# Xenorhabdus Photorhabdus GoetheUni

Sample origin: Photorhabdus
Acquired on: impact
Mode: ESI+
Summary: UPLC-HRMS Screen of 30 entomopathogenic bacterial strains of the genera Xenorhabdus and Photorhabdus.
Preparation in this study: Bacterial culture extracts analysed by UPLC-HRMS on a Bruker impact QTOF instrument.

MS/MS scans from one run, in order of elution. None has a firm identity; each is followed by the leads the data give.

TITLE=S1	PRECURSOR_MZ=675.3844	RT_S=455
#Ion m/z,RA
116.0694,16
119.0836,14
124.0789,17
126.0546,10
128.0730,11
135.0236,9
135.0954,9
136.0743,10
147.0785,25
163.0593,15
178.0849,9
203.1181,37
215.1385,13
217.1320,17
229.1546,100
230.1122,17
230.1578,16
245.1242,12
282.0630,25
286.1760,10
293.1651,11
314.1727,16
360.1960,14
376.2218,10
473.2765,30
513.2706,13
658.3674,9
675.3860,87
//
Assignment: By mass alone: 116.0694 C5H10NO2+.

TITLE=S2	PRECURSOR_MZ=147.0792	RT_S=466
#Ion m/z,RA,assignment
96.9337,4,
103.0527,29,C8H7+
104.0566,10,
105.0425,9,
105.0652,18,
107.0473,100,C7H7O+
109.9297,6,
115.0536,39,C9H7+
116.0492,11,
117.0690,27,C9H9+
118.0621,14,
119.0494,5,C8H7O+
119.0840,17,C9H11+
119.9751,3,
120.0030,4,
121.0282,27,
127.9762,6,
128.0612,17,
130.0227,9,
130.0809,7,
131.0483,43,C9H7O+
131.9575,9,
132.0553,54,
143.0736,6,
144.0769,10,
145.0639,13,
145.0975,7,
147.0777,23,C10H11O+ (precursor)
//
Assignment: Likely formula C10H10O ([M+H]+, ion C10H11O+).

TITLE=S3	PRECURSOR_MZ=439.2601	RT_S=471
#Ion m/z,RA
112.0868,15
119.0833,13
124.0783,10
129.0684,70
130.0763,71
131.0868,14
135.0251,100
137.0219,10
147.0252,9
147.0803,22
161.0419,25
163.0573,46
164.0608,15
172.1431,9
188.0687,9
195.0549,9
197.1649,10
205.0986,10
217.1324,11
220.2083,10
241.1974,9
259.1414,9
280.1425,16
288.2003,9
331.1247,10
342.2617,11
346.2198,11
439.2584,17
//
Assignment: Tentative formulas, best first: C23H39N2O4S+ 0.12.

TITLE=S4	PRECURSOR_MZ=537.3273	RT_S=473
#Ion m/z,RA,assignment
95.0472,7,C6H7O+
97.0988,7,C7H13+
99.0897,8,C5H11N2+
102.0654,11,C3H8N3O+
129.0900,7,C7H13O2+
133.0846,26,
145.0970,41,C6H13N2O2+
146.0944,10,C10H12N+
147.0760,7,C5H11N2O3+
153.1006,9,C8H13N2O+
163.0556,7,
177.1113,19,
179.1428,71,C12H19O+
180.1457,15,
211.1084,9,
220.0809,9,C8H14NO6+
223.1069,8,C11H15N2O3+
240.1338,21,
241.1196,8,C16H17O2+
245.1318,7,C19H17+
252.1942,23,C15H26NO2+
258.1444,100,
262.1793,8,C16H24NO2+
280.1909,48,
281.1924,7,
519.3145,12,C27H43N4O6+
535.3050,8,
537.3296,9,
//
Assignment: Tentatively Glidobactin G, CCCCCCCC=CC=CC(=O)NC(C(=O)NC1CC(O)CCNC(=O)C=CC(CO)NC1=O)C(C)O or a related isomer (C27H44N4O7, [M+H]+). Likely class: Carboxylic acids and derivatives.
Candidates for C27H44N4O7 [M+H]+, with the chance of each: Glidobactin G, CCCCCCCC=CC=CC(=O)NC(C(=O)NC1CC(O)CCNC(=O)C=CC(CO)NC1=O)C(C)O, p=0.68 | Glidobactin E, CCCCCC(O)CC=CC=CC(=O)NC(C(=O)NC1CC(O)CCNC(=O)C=CC(C)NC1=O)C(C)O, p=0.04 | not listed, p=0.28

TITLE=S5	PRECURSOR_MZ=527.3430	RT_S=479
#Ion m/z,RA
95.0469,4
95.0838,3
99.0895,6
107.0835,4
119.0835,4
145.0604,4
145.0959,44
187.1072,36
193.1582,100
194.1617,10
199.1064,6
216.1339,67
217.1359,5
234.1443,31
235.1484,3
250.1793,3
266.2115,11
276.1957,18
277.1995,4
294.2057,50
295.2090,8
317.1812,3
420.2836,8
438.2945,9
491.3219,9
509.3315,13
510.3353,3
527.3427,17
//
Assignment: Losses from the precursor: H2O to 509.3315. Tentative formulas, best first: C31H47N2O5+ 0.64; C26H47N4O7+ 0.14. Top candidate: [M+H]+ of C31H46N2O5. Under C31H47N2O5+: fragments: 509.3315 C31H45N2O4+, 491.3219 C31H43N2O3+, 438.2945 C28H40NO3+, 420.2836 C28H38NO2+, 294.2057 C17H28NO3+, 276.1957 C17H26NO2+, 266.2115 C16H28NO2+, 199.1064 C9H15N2O3+, 193.1582 C13H21O+, 187.1072 C8H15N2O3+, 145.0959 C6H13N2O2+, 107.0835 C8H11+, 99.0895 C5H11N2+.

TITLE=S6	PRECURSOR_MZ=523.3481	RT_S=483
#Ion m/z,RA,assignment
98.0588,13,C5H8NO+
110.0586,5,C6H8NO+
124.0792,6,
127.0856,8,C6H11N2O+
131.0866,6,
133.0846,11,
145.0963,43,C6H13N2O2+
177.1111,5,
179.1434,6,C12H19O+
187.1075,14,C8H15N2O3+
193.1582,33,C13H21O+
199.1070,6,C9H15N2O3+
207.1128,7,
216.1332,32,C9H18N3O3+
224.1390,34,
225.1230,38,
226.1259,7,
234.1451,15,
242.1501,100,
243.1522,12,
254.2101,6,C15H28NO2+
264.1960,8,C16H26NO2+
276.1970,5,
282.2072,7,
294.2063,25,C17H28NO3+
505.3373,7,C27H45N4O5+
509.3333,6,C26H45N4O6+
523.3478,10,C27H47N4O6+ (precursor)
//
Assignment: Likely formula C27H46N4O6 ([M+H]+, ion C27H47N4O6+). Likely class: Carboxylic acids and derivatives.

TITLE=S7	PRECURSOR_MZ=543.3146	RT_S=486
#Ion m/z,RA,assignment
98.0592,1,C5H8NO+
102.0653,2,C3H8N3O+
124.0799,1,
131.0871,1,
133.0849,2,
145.0970,1,
146.0921,2,
153.1007,1,C8H13N2O+
177.1109,2,
179.1422,4,C12H19O+
193.0948,2,
221.1375,1,
223.0152,1,
242.1502,2,
264.1315,2,
301.1894,2,
345.2126,5,
346.2158,1,
350.0659,1,
481.2767,2,
499.2905,10,
500.2897,3,
501.2967,1,
507.2947,1,
525.3033,6,C27H42N4NaO5+
540.3090,2,
540.8080,2,
543.3149,100,C27H44N4NaO6+ (precursor)
//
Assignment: Ion formula probably C27H44N4NaO6+. This ion alone may not settle the call.

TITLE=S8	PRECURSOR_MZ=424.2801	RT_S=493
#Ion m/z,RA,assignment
95.0472,7,C6H7O+
95.0833,3,
97.0991,7,C7H13+
99.0897,5,C5H11N2+
105.0685,2,
107.0835,2,
119.0835,3,
127.0849,3,
130.0770,2,
145.0959,96,C6H13N2O2+
146.0995,5,
161.1313,3,
179.1427,100,C12H19O+
180.1458,11,
229.1546,5,
236.1639,2,
252.1953,12,C15H26NO2+
262.1802,3,
280.1903,25,
281.1932,5,
319.1602,3,
362.2442,2,
406.2696,8,C22H36N3O4+
//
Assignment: Ion formula probably C22H38N3O5+.

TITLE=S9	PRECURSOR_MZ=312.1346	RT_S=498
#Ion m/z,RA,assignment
95.0482,2,
104.0618,4,
107.0461,7,
117.0679,4,
119.0846,22,C9H11+
130.0663,2,
132.0545,4,
140.0476,5,C10H6N+
141.0519,2,
147.0798,15,C10H11O+
148.0807,3,
167.0606,100,C11H7N2+
168.0634,13,
181.0731,3,
185.0714,49,
186.0740,8,
194.0730,7,
195.0547,21,C12H7N2O+
196.0563,6,
213.0653,20,C12H9N2O2+
248.1193,21,
249.1198,3,
266.1288,74,C16H16N3O+
267.1311,19,
281.1036,2,
312.1342,8,C17H18N3O3+ (precursor)
//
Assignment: [M+H]+ of C17H17N3O3; best candidate, uncertain: CC(C)C(NC(=O)c1cc2c(cn1)[nH]c1ccccc12)C(=O)O.
Candidates for C17H17N3O3 [M+H]+, with the chance of each: CC(C)C(NC(=O)c1cc2c(cn1)[nH]c1ccccc12)C(=O)O, p=0.56 | CC(C)C(NC(=O)c1nccc2c1[nH]c1ccccc12)C(=O)O (in silico), p=0.05 | not listed, p=0.39

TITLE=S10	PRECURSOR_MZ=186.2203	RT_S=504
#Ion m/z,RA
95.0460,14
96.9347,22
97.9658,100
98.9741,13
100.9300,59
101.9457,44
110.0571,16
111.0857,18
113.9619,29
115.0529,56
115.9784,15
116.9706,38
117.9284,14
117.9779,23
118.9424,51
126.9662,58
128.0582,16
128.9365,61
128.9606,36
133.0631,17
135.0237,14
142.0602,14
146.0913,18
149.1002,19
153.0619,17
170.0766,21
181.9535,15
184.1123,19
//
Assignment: Ion formula probably C12H28N+. This scan alone may not settle the call. Some main peaks are unassigned, so the spectrum may be mixed.

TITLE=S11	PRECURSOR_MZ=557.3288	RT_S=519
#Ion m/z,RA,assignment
101.0572,20,
102.0656,47,C3H8N3O+
103.0738,22,C5H11O2+
109.0741,41,
116.0806,12,C4H10N3O+
124.0793,33,
129.0900,11,C7H13O2+
131.0884,28,
133.0844,100,
138.0949,17,
140.0675,30,
141.1123,12,C6H13N4+
145.0960,29,
146.0926,29,
147.0999,19,C7H15O3+
153.1016,22,C8H13N2O+
160.1085,10,C9H15NNa+
166.0905,9,
168.1060,9,
173.1171,13,C9H17O3+
175.1135,13,
177.1127,33,
187.1049,14,
190.1195,9,
234.1426,8,
296.2575,8,C18H34NO2+
360.1954,9,
557.3288,57,C28H46N4NaO6+ (precursor)
//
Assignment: Ion formula probably C28H46N4NaO6+. This ion alone may not settle the call.

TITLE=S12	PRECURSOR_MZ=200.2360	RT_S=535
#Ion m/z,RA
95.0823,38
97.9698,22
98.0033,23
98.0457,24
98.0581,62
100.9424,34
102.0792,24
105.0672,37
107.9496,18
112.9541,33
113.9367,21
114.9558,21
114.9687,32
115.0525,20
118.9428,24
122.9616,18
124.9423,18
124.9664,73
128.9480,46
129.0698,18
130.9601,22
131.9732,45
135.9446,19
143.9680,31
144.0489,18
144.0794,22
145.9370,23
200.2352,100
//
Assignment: Ion formula probably C13H30N+. Some main peaks are unassigned, so the spectrum may be mixed.

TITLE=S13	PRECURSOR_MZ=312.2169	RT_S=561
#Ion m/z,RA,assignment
95.0467,80,C6H7O+
95.0836,100,C7H11+
96.0514,11,
102.0523,13,
107.0825,19,
109.0623,19,C7H9O+
109.0999,23,C8H13+
111.1146,39,C8H15+
117.0668,17,
119.0833,46,C9H11+
123.0795,20,C8H11O+
123.1155,21,C9H15+
133.1016,37,C10H13+
134.1016,16,
137.0951,38,C9H13O+
147.1176,11,
175.1494,15,
176.0157,14,
190.8722,11,
193.1576,82,C13H21O+
194.1648,10,
207.0337,34,
210.0186,13,
219.2215,22,
225.0420,40,
226.0410,11,
239.1979,10,C15H27O2+
281.0516,11,
//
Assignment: Ion formula probably C17H30NO4+.

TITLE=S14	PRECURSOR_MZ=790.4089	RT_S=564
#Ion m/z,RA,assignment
102.0646,8,C3H8N3O+
109.0731,8,C6H9N2+
131.0706,7,C6H11O3+
133.0862,29,
136.0735,8,C8H10NO+
147.0783,11,C10H11O+
155.0810,20,C7H11N2O2+
160.1069,10,C6H14N3O2+
166.0878,7,
182.1225,8,
229.1540,47,
233.1259,10,C13H17N2O2+
234.0961,7,
242.1517,7,C16H20NO+
245.1289,13,
261.1226,16,
276.1422,16,
286.1762,14,
328.2236,14,
360.1891,11,
377.1653,15,
383.2272,65,
384.2314,14,
437.1911,17,
530.3000,7,
572.3514,12,
730.2894,9,
790.4132,100,C41H56N7O9+ (precursor)
//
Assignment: Tentatively CCC(C)C(NC(=O)C1CCCN1C(=O)CNC(=O)C1CCCN1C(=O)C(Cc1ccccc1)NC(=O)C1CCCN1C(=O)C(N)Cc1ccc(O)cc1)C(=O)O or a related isomer (C41H55N7O9, [M+H]+).
Candidates for C41H55N7O9 [M+H]+, with the chance of each: CCC(C)C(NC(=O)C1CCCN1C(=O)CNC(=O)C1CCCN1C(=O)C(Cc1ccccc1)NC(=O)C1CCCN1C(=O)C(N)Cc1ccc(O)cc1)C(=O)O, p=0.50 | CCC(C)C(NC(=O)C1CCCN1C(=O)C(Cc1ccccc1)NC(=O)C1CCCN1C(=O)CNC(=O)C1CCCN1C(=O)C(N)Cc1ccc(O)cc1)C(=O)O, p=0.08 | not listed, p=0.42

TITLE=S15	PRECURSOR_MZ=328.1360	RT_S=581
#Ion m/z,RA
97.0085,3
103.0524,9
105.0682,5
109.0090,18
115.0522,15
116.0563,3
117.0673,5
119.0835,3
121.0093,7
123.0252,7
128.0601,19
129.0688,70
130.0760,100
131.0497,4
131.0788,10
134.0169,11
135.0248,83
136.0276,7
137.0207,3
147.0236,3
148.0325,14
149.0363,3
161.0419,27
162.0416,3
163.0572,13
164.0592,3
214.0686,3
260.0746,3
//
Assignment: Tentative formulas, best first: C19H22NO2S+ 0.63. Top candidate: [M+H]+ of C19H21NO2S. Under C19H22NO2S+: fragments: 163.0572 C10H11S+, 161.0419 C10H9S+, 135.0248 C8H7S+, 129.0688 C10H9+, 123.0252 C7H7S+, 121.0093 C7H5S+, 117.0673 C9H9+, 115.0522 C9H7+, 109.0090 C6H5S+, 105.0682 C8H9+, 103.0524 C8H7+.

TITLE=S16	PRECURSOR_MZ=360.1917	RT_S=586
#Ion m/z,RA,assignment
98.0580,5,C5H8NO+
105.0650,5,C3H9N2O2+
107.0854,9,C8H11+
116.0688,54,C5H10NO2+
117.0713,6,
120.0793,71,C8H10N+
123.1138,6,C9H15+
126.0527,16,C6H8NO2+
135.0256,6,
146.0932,5,
161.0441,7,
166.0844,7,C9H12NO2+
179.0469,6,C13H7O+
184.8888,7,
193.0297,9,
217.1327,100,C13H17N2O+
217.1613,6,
218.1376,18,
242.1423,7,
245.1251,23,C14H17N2O2+
246.1329,9,
262.1267,11,
263.1381,45,C14H19N2O3+
264.1411,22,
294.0986,5,
357.1464,20,
357.2564,9,
360.1896,27,C19H26N3O4+ (precursor)
//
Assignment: Tentatively Pro-Phe-Pro, O=C(NC(Cc1ccccc1)C(=O)N1CCCC1C(=O)O)C1CCCN1 or a related isomer (C19H25N3O4, [M+H]+). Likely class: Polypeptides.
Candidates for C19H25N3O4 [M+H]+, with the chance of each: Pro-Phe-Pro, O=C(NC(Cc1ccccc1)C(=O)N1CCCC1C(=O)O)C1CCCN1, p=0.53 | Phe-Pro-Pro, NC(Cc1ccccc1)C(=O)N1CCCC1C(=O)N1CCCC1C(=O)O, p=0.08 | not listed, p=0.39

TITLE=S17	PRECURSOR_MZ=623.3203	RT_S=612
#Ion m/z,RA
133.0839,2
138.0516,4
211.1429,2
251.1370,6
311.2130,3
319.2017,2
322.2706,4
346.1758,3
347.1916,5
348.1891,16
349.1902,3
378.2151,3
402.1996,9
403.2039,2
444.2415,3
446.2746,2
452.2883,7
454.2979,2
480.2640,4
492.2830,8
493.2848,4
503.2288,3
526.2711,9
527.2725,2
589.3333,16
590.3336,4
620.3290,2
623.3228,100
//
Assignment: Losses from the precursor: H2S to 589.3333.

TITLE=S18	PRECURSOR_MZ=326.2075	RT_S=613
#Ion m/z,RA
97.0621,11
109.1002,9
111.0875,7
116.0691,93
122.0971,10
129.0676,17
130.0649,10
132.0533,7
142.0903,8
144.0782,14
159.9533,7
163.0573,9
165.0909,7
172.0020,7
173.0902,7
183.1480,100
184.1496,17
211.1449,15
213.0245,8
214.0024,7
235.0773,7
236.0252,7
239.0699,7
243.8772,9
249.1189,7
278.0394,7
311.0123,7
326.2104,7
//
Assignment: By mass alone: 122.0971 C8H12N+, 116.0691 C5H10NO2+.

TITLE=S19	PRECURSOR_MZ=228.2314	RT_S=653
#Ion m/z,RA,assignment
95.0836,7,C7H11+
96.9351,2,
102.0901,17,C5H12NO+
103.0511,2,
103.0934,2,
105.9323,3,
111.0779,2,C7H11O+
116.1042,8,C6H14NO+
117.9308,3,
118.9420,2,
118.9633,2,
124.9637,2,
125.9832,2,
126.9660,3,
128.1068,2,C7H14NO+
128.9346,3,
129.9425,2,
129.9691,2,
130.1231,4,C7H16NO+
136.9520,2,
137.9518,2,
152.9954,2,
158.1523,5,C9H20NO+
162.0972,2,
163.9413,2,
181.0925,2,
209.1503,2,
228.2306,100,C14H30NO+ (precursor)
//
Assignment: Ion formula probably C14H30NO+.
Candidates for C14H29NO [M+H]+, with the chance of each: Tetradecanamide, CCCCCCCCCCCCCC(N)=O, p=0.26 | not listed, p=0.74
